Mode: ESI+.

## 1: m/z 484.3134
100.039 4 C4H6NO2+
102.091 3
137.107 1
138.091 3
154.086 5 C8H12NO2+
165.102 6 C9H13N2O+
166.086 100 C9H12NO2+
167.090 5
168.102 2
183.113 10 C9H15N2O2+
184.097 1
201.124 78
202.127 3
219.135 1
283.129 9 C13H19N2O5+
284.197 1
301.140 2
319.235 1
366.203 3
401.240 41 C18H33N4O6+ (loss of C5H9N)
402.243 5
484.314 20 C23H42N5O6+ (precursor)
-> Best ion formula, uncertain: C23H42N5O6+. Possibly formed in the source. Confidence 0.80. tR 2.7 min.

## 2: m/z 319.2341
100.039 11 C4H6NO2+
102.091 14 C5H12NO+
119.118 11 C5H15N2O+
122.027 2
137.107 2
138.091 4
139.075 2
154.086 10 C8H12NO2+
164.038 2
165.102 10 C9H13N2O+
166.087 3
168.102 5 C9H14NO2+
183.113 4
188.071 2
197.083 2
201.124 100
202.076 3
202.127 5
210.072 2
211.081 8
212.088 4
220.097 4
284.123 5
293.128 7
295.075 2
301.155 3
302.134 3
319.234 43 C14H31N4O4+ (precursor)
-> C14H31N4O4+; most likely C14H30N4O4 as [M+H]+. No structure assigned. Confidence 0.89. tR 2.8 min.
Structure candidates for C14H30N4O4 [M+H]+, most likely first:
- NCCCCCN(O)C(=O)CCC(=O)NCCCCCNO (in silico): 15%
- NCCCCCN(O)C(=O)CCC(=O)N(O)CCCCCN (in silico): 6%
- something else: 79%

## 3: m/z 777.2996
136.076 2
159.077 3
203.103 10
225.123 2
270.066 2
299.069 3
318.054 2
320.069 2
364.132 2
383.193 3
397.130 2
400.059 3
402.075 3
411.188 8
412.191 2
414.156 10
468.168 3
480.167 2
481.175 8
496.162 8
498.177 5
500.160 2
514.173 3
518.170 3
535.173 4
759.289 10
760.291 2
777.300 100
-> Losses from the precursor: H2O to 759.289. Small ions: 159.077 C6H11N2O3+, 136.076 C8H10NO+. Commonly read as 136.076 (tyrosine immonium), though other structures fit. tR 2.8 min.

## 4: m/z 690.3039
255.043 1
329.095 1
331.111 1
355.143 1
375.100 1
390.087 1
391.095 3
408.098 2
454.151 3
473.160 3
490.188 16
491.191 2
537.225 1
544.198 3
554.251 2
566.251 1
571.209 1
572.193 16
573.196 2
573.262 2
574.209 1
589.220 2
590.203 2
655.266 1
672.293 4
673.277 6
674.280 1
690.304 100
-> Losses from the precursor: NH3 to 673.277, H2O to 672.293. tR 2.9 min.

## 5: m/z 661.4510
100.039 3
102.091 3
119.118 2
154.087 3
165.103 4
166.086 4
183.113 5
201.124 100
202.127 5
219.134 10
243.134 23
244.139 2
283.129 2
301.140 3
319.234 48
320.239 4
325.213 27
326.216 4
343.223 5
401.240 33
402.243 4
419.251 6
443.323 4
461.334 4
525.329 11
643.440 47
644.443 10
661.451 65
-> Losses from the precursor: H2O to 643.440. tR 3.0 min.

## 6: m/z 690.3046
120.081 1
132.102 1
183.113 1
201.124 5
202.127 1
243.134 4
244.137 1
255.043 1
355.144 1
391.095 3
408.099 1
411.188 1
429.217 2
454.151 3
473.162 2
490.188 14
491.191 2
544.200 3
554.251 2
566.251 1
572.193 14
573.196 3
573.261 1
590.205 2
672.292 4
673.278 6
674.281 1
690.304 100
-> Losses from the precursor: NH3 to 673.278. Small ions: 132.102 C6H14NO2+, 120.081 C8H10N+. tR 3.0 min.

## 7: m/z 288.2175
100.039 14
102.091 23
116.071 10
128.107 28
130.065 10
133.065 10 C9H9O+
144.102 10
151.039 13
154.086 9 C8H12NO2+
159.077 9
161.133 51 C12H17+
165.102 10
169.086 10
188.071 17
189.128 12 C13H17O+ (loss of C2H13NO3)
197.154 12 C12H21O2+ (loss of C3H9NO2)
201.103 29
201.123 100
205.097 11
207.138 38 C13H19O2+ (loss of C2H11NO2)
220.065 10
224.165 16 C13H22NO2+ (loss of C2H8O2)
225.149 71 C13H21O3+ (loss of C2H9NO)
243.113 19
243.134 19
248.059 13
270.059 10
271.144 11
-> Best ion formula, uncertain: C15H30NO4+. This scan alone may not settle the call. Confidence 0.90. tR 3.1 min.

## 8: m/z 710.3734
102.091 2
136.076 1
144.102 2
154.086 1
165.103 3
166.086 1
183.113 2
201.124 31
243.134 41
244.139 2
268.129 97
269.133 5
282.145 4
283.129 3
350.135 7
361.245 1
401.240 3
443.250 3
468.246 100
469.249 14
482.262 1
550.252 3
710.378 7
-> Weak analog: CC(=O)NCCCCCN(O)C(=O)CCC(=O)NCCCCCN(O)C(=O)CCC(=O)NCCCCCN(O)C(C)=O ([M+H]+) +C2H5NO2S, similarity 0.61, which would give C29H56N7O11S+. tR 3.1 min.

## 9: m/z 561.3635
100.039 2
102.091 4
119.118 2
136.076 3
138.091 1
144.102 4 C7H14NO2+
154.086 4
165.102 6 C9H13N2O+
166.086 2
183.113 6 C9H15N2O2+
201.123 84
202.127 9
243.134 100 C11H19N2O4+
244.138 15
257.150 2
265.141 8 C11H17N6O2+
266.145 2
283.129 4 C13H19N2O5+
318.095 2
318.203 5 C14H28N3O5+
319.234 30 C14H31N4O4+
320.237 2
361.245 7 C16H33N4O5+
401.240 9 C18H33N4O6+
402.243 2
443.250 9 C20H35N4O7+
444.253 1
561.361 41 C25H49N6O8+ (precursor)
-> [M+H]+ of C25H48N6O8, probably deferoxamine, CC(=O)N(O)CCCCCNC(=O)CCC(=O)N(O)CCCCCNC(=O)CCC(=O)N(O)CCCCCN. Class: Fatty Acyls. Confidence 0.86. tR 3.1 min.
Structure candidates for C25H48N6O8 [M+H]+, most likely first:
- deferoxamine, CC(=O)N(O)CCCCCNC(=O)CCC(=O)N(O)CCCCCNC(=O)CCC(=O)N(O)CCCCCN: 86%
- something else: 14%

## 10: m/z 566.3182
100.039 2
102.091 3
110.060 2
116.071 4 C5H10NO2+
120.081 3
129.102 3
132.102 2
138.092 4 C8H12NO+
154.086 4
165.103 11 C9H13N2O+
166.087 100 C9H12NO2+
167.082 7 C8H11N2O2+
167.089 6
168.102 4 C9H14NO2+
181.097 8 C9H13N2O2+
183.113 9 C9H15N2O2+
184.097 2
185.129 3
201.124 26
243.135 4
267.134 8 C13H19N2O4+
283.129 67 C13H19N2O5+
284.133 4
305.080 4
365.217 6 C17H33O8+
385.245 4 C18H33N4O5+
483.246 12 C22H35N4O8+ (loss of C5H9N)
566.317 35 C27H44N5O8+ (precursor)
-> Best ion formula, uncertain: C27H44N5O8+. Another ion of the same compound would help confirm this. Confidence 0.75. tR 3.1 min.

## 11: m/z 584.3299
100.039 5 C4H6NO2+
102.091 1
138.091 3
154.086 4 C8H12NO2+
165.102 9 C9H13N2O+
166.086 26 C9H12NO2+
167.090 1
168.102 2
183.113 8 C9H15N2O2+
184.097 100 C9H14NO3+
185.100 5
201.123 53
202.127 2
283.129 70 C13H19N2O5+
284.132 5
301.140 5 C13H21N2O6+
401.240 14 C18H33N4O6+
402.243 2
483.245 13 C22H35N4O8+
484.248 2
-> C27H46N5O9+; most likely C27H45N5O9 as [M+H]+. No structure assigned. Confidence 0.78. tR 3.1 min.

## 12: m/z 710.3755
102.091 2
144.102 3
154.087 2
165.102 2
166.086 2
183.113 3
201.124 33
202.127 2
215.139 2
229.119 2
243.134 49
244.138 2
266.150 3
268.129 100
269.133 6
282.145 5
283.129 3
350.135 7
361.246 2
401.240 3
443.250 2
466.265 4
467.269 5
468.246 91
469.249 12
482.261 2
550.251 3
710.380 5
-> Unassigned. tR 3.1 min.

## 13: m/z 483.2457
100.039 8 C4H6NO2+
102.091 3
109.029 2
116.071 2
120.081 1
122.097 2
127.039 2
137.107 2
138.091 3
154.086 11 C8H12NO2+
165.102 30 C9H13N2O+
166.087 7 C9H12NO2+
166.106 1
168.102 6 C9H14NO2+
183.113 19 C9H15N2O2+
184.097 16 C9H14NO3+
201.124 23
211.108 2
215.091 2
229.155 1
237.124 2
243.134 1
274.991 2
282.145 5 C13H20N3O4+
283.129 100 C13H19N2O5+
284.133 6
424.043 2
483.245 5 C22H35N4O8+ (precursor)
-> Best ion formula, uncertain: C22H35N4O8+. Confidence 0.57. tR 3.1 min.

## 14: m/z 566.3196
100.040 3
101.071 5 C4H9N2O+
102.055 2
116.071 2
120.081 4 C8H10N+
129.102 3
130.050 2
138.092 2
154.086 5 C8H12NO2+
165.103 11 C9H13N2O+
166.087 100 C9H12NO2+
167.090 5
168.102 2
183.113 10 C9H15N2O2+
184.097 4
201.124 18
211.108 5 C10H15N2O3+
225.149 3
229.155 3
265.141 5
283.129 62 C13H19N2O5+
284.133 3
324.101 2
326.207 2
339.167 26 C15H23N4O5+
483.246 12 C22H35N4O8+ (loss of C5H9N)
484.249 3
566.320 8 C27H44N5O8+ (precursor)
-> Best ion formula, uncertain: C27H44N5O8+. Another ion of the same compound would help confirm this. Confidence 0.66. tR 3.2 min.

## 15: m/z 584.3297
100.039 5 C4H6NO2+
102.091 1
138.092 2
154.086 4 C8H12NO2+
165.103 9 C9H13N2O+
166.087 18 C9H12NO2+
168.102 2
183.113 8 C9H15N2O2+
184.097 100 C9H14NO3+
185.100 4
201.124 52
202.127 3
283.129 66 C13H19N2O5+
284.133 5
301.140 2
401.240 16 C18H33N4O6+
402.244 1
483.246 12 C22H35N4O8+
484.249 2
-> C27H46N5O9+; most likely C27H45N5O9 as [M+H]+. No structure assigned. Confidence 0.78. tR 3.2 min.

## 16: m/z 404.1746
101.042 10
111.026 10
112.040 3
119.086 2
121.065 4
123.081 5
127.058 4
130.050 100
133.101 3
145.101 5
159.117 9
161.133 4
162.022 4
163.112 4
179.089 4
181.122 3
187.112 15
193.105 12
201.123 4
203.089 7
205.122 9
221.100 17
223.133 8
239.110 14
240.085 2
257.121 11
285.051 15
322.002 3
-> Small ions: 159.117 C12H15+, 145.101 C11H13+, 130.050 C5H8NO3+, 123.081 C8H11O+. Candidate ion formulas, none certain: C18H30NO7S+ (score 0.15, explains 94%). tR 3.2 min.

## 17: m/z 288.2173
109.065 6 C7H9O+
120.081 33
123.081 4 C8H11O+
129.102 30
130.065 5
131.069 5
137.060 18 C8H9O2+
147.117 6 C11H15+
151.076 4
155.070 20 C8H11O3+
157.097 7
161.133 51 C12H17+
163.148 4
174.128 10 C12H16N+
179.143 8 C12H19O+
189.128 11 C13H17O+ (loss of C2H13NO3)
197.154 17 C12H21O2+ (loss of C3H9NO2)
201.124 10
202.123 6
207.138 38 C13H19O2+ (loss of C2H11NO2)
219.150 26
225.149 69 C13H21O3+ (loss of C2H9NO)
226.152 4
242.065 15
245.186 4
247.144 100
248.148 10
253.144 4
-> Composition C15H30NO4+; not identified further. Confidence 0.94. tR 3.3 min.

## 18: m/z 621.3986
120.081 2
136.076 17 C8H10NO+
137.079 2
166.087 3
168.102 2
183.113 2
185.129 17 C9H17N2O2+
201.123 25
204.139 6 C13H18NO+
213.087 5 C9H13N2O4+
215.103 5 C9H15N2O4+
215.139 2
245.077 2
249.160 2
283.129 2
303.170 100 C17H23N2O3+
303.239 2
304.174 11
319.234 26 C14H31N4O4+
320.238 2
344.146 4
376.151 10 C18H22N3O6+
377.153 4
401.240 3
421.281 4 C22H37N4O4+
503.288 3
590.317 2
621.398 25 C31H53N6O7+ (precursor)
-> C31H53N6O7+; most likely C31H52N6O7 as [M+H]+. No structure assigned. Confidence 0.88. tR 3.3 min.

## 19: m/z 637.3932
100.039 4
102.091 4
119.118 3
120.081 1
138.091 1
154.087 4 C8H12NO2+
165.102 5 C9H13N2O+
166.087 3
168.102 1
183.113 5 C9H15N2O2+
201.123 100
202.127 5
220.134 2
243.134 2
283.129 3
319.165 77 C17H23N2O4+
319.234 49 C14H31N4O4+
320.169 6
320.238 4
345.112 1
347.108 1
401.240 16 C18H33N4O6+
402.243 2
422.148 1
437.277 9 C22H37N4O5+
519.281 10 C26H39N4O7+
619.231 2
637.393 55 C31H53N6O8+ (precursor)
-> Tentatively legonoxamine A, NCCCCCN(O)C(=O)CCC(=O)NCCCCCN(O)C(=O)CCC(=O)NCCCCCN(O)C(=O)Cc1ccccc1 (C31H52N6O8, [M+H]+). Class: Benzene and substituted derivatives. Confidence 0.56. tR 3.4 min.
Structure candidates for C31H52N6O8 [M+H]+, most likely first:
- legonoxamine A, NCCCCCN(O)C(=O)CCC(=O)NCCCCCN(O)C(=O)CCC(=O)NCCCCCN(O)C(=O)Cc1ccccc1: 56%
- something else: 44%

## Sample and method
Organism: Streptomyces sp.
Mass spectrometer: Q Exactive
Study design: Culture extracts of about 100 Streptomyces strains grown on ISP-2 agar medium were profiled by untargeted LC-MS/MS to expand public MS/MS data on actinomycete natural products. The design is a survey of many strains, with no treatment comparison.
Time: 14 days
Material: culture extract
Extract: methanol
Medium: ISP-2 agar
Method: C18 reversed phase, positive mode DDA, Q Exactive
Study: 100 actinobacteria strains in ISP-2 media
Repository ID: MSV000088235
